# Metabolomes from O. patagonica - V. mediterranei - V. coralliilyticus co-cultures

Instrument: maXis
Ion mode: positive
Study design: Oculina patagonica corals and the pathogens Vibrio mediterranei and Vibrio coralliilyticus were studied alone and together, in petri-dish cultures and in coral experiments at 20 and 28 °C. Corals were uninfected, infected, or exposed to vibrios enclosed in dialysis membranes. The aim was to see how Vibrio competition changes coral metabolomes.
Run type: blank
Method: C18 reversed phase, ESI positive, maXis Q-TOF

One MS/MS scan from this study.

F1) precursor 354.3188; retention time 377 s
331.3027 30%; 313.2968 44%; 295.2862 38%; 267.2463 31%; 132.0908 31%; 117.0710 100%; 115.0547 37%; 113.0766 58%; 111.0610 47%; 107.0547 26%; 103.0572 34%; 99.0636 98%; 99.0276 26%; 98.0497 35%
Fragments with one fitting formula: 117.0710 C9H9+, 115.0547 C9H7+. Formula: undetermined. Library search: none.
